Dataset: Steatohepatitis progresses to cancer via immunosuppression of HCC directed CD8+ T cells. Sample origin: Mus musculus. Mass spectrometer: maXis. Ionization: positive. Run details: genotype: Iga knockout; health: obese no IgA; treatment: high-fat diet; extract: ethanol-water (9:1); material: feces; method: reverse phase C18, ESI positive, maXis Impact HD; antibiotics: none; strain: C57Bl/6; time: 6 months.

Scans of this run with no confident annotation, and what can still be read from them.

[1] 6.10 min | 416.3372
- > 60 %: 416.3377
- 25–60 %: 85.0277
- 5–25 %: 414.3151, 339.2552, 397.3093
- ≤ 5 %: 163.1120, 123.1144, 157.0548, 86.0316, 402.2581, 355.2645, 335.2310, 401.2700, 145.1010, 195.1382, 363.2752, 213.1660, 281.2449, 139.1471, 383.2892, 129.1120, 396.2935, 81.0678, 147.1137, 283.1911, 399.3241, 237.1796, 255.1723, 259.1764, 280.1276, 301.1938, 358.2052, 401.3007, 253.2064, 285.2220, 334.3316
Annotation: Ion formula probably C23H46NO5+.

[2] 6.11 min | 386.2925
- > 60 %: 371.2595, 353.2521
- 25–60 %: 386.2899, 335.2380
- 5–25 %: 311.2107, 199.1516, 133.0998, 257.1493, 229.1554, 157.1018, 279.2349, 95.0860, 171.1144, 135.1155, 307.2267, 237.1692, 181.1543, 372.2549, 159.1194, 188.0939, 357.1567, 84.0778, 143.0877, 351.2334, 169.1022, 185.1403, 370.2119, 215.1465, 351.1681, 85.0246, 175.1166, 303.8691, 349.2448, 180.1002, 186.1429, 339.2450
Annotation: Ion formula probably C21H40NO5+. A better scan would help confirm this. Some main peaks are unassigned, so the spectrum may be mixed.

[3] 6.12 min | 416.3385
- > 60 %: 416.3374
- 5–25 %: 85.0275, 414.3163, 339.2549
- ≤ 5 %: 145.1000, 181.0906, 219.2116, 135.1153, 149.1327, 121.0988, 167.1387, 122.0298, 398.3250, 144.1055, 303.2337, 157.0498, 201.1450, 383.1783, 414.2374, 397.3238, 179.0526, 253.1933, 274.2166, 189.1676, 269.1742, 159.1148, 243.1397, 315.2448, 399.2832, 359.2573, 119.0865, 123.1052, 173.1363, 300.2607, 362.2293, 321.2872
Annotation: Tentatively the lipid CAR 16:0;O (C23H45NO5, [M+H]+).

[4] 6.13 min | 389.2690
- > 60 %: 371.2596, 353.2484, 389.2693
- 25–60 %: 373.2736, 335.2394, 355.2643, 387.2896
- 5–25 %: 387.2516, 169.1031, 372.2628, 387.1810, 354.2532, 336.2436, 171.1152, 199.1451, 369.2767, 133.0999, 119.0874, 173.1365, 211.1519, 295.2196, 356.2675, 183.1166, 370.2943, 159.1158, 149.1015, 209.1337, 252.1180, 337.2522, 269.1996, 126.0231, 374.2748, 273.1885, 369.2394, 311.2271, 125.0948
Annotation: Ion formula C24H37O4+; adduct and structure open. A better scan would help confirm this.

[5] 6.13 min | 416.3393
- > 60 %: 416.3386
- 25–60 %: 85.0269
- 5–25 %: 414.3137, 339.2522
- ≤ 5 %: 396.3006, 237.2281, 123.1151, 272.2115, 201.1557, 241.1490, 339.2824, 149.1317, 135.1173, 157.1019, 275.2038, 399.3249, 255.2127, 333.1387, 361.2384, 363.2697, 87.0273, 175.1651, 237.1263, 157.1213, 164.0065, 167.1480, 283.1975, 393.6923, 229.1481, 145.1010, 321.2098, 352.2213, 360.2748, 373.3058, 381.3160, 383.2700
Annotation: Ion formula probably C23H46NO5+. A better scan would help confirm this.

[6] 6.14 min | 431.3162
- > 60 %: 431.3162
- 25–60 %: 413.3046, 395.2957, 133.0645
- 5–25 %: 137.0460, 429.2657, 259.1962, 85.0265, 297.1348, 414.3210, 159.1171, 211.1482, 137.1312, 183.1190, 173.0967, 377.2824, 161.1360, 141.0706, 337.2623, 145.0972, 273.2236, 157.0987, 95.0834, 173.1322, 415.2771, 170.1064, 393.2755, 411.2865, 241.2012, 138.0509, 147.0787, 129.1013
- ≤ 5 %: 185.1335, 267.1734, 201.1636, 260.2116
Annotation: Mass differences fit H2O to 413.3046, 3 H2O to 377.2824. By mass alone: 173.1322 C13H17+, 159.1171 C12H15+, 141.0706 C11H9+.

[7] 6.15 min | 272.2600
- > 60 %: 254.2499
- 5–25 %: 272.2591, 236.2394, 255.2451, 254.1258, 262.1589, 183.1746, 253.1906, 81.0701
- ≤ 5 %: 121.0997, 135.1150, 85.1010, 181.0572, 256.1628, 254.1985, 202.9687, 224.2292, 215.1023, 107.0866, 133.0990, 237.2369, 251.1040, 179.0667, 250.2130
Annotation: Ion formula probably C16H34NO2+.

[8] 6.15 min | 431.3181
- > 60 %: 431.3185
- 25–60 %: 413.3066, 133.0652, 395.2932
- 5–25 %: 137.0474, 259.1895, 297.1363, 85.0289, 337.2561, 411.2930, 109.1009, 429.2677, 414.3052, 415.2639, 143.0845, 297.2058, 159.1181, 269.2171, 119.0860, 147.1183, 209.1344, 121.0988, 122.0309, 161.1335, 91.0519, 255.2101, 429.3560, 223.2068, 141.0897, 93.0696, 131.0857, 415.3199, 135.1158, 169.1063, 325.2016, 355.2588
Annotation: Mass differences fit H2O to 413.3066. By mass alone: 143.0845 C11H11+, 131.0857 C10H11+, 119.0860 C9H11+, 109.1009 C8H13+, 93.0696 C7H9+, 85.0289 C4H5O2+.
